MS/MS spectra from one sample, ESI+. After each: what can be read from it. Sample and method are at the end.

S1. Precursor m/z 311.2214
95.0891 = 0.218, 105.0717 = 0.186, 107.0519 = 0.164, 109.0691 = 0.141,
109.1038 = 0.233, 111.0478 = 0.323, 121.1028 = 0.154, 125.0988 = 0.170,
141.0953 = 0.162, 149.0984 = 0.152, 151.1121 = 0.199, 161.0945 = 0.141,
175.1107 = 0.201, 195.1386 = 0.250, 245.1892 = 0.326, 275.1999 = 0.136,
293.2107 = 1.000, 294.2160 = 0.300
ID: Likely formula C18H30O4 ([M+H]+, ion C18H31O4+). Some main peaks are unassigned, so the spectrum may be mixed. Retention time: 338 s.

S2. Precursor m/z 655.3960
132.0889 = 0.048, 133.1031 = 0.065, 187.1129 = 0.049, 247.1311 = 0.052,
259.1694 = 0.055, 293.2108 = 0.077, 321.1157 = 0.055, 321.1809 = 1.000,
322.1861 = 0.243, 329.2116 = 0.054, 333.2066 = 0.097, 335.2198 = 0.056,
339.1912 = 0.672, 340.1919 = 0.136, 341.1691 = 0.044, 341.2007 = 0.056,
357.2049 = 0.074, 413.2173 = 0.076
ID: Tentative composition C40H56NaO6+. The call may need more than this one scan. Retention time: 343 s.

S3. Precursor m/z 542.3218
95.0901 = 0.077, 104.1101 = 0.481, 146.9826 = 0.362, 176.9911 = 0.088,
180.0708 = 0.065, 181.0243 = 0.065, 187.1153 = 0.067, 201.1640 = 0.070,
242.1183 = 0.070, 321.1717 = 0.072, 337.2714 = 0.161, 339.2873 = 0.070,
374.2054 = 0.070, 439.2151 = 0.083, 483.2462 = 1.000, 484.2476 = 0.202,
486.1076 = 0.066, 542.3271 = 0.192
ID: Tentative composition C26H50NNaO7P+. A better scan would help confirm this. Retention time: 350 s.

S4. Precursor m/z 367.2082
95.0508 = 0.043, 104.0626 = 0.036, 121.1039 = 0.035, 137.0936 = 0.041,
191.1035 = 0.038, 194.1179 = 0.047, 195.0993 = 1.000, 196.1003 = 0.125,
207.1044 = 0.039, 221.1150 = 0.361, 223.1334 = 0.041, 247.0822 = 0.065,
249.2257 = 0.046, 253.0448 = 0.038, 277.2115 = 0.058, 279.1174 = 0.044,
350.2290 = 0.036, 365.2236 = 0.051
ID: Tentative composition C18H32NaO6+. Retention time: 351 s.
Annotated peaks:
m/z 137.0936 C7H14NaO+
m/z 195.0993 C9H16NaO3+
m/z 221.1150 C11H18NaO3+
m/z 223.1334 C13H19O3+

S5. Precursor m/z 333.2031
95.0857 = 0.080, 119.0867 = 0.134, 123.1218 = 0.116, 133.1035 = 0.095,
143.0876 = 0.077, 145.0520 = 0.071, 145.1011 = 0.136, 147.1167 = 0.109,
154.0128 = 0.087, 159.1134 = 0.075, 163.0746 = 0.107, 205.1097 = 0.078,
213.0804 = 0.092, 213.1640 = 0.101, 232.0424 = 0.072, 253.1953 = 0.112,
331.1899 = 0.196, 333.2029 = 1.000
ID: Tentative composition C18H30NaO4+. This ion alone may not settle the call. Retention time: 344 s.

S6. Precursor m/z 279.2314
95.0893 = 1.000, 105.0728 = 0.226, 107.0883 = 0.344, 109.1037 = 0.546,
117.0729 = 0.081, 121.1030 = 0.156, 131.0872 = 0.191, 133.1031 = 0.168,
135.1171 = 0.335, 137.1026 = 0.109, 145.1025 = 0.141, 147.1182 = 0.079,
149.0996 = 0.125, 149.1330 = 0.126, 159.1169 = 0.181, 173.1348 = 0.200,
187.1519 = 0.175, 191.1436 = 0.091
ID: Ion formula C18H31O2+; adduct and structure open. A better scan would help confirm this. Some main peaks are unassigned, so the spectrum may be mixed. Retention time: 362 s.

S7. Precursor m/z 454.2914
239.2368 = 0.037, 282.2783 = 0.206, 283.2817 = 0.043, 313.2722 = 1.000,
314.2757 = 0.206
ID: Ion formula C21H45NO7P+; adduct and structure open. A better scan would help confirm this. Retention time: 357 s.

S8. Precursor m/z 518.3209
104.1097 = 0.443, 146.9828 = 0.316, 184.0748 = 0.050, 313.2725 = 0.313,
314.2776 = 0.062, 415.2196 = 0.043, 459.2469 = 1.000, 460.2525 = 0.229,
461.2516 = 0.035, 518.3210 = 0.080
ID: Ion formula C24H50NNaO7P+; adduct and structure open. A better scan would help confirm this. Retention time: 360 s.

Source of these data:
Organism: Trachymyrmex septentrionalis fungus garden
MS platform: maXis
Study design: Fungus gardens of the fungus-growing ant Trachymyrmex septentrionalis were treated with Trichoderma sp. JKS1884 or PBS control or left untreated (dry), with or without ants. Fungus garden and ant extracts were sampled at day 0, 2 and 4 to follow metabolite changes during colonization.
Time: day 2
Extract: dichloromethane:methanol 2:1
Material: fungus garden
Treatment: untreated (dry)
Study: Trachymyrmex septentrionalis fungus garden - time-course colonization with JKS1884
